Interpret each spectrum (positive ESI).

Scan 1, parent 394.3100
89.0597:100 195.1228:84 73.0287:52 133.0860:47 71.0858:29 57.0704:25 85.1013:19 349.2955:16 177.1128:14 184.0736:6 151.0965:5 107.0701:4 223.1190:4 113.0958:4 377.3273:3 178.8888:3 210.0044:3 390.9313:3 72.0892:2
Unknown. Retention 14.5 min.

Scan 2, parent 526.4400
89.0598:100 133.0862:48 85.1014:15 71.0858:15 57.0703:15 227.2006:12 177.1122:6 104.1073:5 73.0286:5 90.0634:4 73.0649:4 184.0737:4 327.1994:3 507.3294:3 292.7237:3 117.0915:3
No annotation. Retention 14.5 min.

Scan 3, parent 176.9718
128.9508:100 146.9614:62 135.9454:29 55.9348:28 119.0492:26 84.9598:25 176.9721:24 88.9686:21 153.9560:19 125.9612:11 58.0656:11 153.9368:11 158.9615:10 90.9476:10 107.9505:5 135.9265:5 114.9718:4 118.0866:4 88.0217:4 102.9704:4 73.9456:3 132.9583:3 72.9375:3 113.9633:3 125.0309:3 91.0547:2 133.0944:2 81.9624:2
Reads as inorganic or metal-containing ion. (p = 0.80). Retention 14.5 min.

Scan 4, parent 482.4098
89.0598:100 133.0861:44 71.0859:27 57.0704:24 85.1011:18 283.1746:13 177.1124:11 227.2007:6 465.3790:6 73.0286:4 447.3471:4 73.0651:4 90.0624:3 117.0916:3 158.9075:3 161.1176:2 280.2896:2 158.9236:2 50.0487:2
Not annotated. Retention 14.5 min.

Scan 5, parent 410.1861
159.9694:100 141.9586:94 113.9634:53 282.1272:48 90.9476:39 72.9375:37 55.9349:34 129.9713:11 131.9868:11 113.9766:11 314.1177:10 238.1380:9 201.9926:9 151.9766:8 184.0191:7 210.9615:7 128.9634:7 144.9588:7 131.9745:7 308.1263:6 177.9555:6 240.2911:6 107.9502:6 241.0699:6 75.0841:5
Likely iron adduct ion: FeC18H39O4Cl+. (p = 0.80). Retention 14.6 min.

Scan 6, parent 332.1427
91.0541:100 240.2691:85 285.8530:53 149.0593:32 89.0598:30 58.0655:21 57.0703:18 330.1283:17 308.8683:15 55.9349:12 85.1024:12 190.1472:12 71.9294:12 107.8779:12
Not annotated. Retention 14.7 min.

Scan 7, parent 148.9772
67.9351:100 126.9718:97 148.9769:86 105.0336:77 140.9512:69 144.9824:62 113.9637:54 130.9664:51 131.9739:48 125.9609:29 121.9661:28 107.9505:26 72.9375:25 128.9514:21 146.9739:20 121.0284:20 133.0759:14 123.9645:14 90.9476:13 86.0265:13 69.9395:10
Reads as inorganic or metal-containing ion. (p = 0.80). Retention 14.9 min.

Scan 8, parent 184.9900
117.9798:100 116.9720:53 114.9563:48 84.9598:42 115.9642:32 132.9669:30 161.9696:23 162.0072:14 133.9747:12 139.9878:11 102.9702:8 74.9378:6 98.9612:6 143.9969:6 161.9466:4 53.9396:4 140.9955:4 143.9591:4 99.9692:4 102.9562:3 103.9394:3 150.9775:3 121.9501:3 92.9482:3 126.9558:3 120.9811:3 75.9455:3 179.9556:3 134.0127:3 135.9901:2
Reads as inorganic or metal-containing ion. (p = 0.80). Retention 15.1 min.

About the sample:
MS platform: Q-Exactive plus
Run type: standard
Method: MS1 resolution 17K, TOP8
Dose: 0.25 relative concentration
Material: NIST standard mixture
Project: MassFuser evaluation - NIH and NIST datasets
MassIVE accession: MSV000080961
